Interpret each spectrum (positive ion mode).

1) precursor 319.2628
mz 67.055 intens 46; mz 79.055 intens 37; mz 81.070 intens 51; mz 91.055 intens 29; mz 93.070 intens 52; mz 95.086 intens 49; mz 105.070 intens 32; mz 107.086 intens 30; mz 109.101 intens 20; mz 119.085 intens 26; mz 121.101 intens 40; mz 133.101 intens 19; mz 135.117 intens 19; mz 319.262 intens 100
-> A weak lead: FA 20:3;O methyl ester, C21H36O3, [M+H-H2O]+. Eluted at 72 s.
Fragment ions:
319.262 = C21H35O2+ precursor
135.117 = C10H15+
133.101 = C10H13+
121.101 = C9H13+
119.085 = C9H11+
109.101 = C8H13+
107.086 = C8H11+
105.070 = C8H9+
95.086 = C7H11+
93.070 = C7H9+
91.055 = C7H7+
81.070 = C6H9+
79.055 = C6H7+
67.055 = C5H7+

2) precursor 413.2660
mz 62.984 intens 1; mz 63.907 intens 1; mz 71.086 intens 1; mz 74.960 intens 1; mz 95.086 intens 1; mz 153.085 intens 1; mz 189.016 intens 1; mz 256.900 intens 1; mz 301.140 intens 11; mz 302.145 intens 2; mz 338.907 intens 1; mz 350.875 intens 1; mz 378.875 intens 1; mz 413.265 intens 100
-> Ion formula C24H38NaO4+; adduct and structure open. Eluted at 72 s.

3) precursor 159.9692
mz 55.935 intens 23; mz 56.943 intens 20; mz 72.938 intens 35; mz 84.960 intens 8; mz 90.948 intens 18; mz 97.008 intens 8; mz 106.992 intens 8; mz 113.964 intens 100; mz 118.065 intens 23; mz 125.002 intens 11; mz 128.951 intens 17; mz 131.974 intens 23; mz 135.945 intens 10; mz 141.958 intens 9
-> Likely inorganic or metal-containing ion. Eluted at 73 s.

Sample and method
MS platform: Q Exactive Plus
Sample metadata: run type: blank; method: C8 column, positive mode, Q Exactive Plus
Dataset: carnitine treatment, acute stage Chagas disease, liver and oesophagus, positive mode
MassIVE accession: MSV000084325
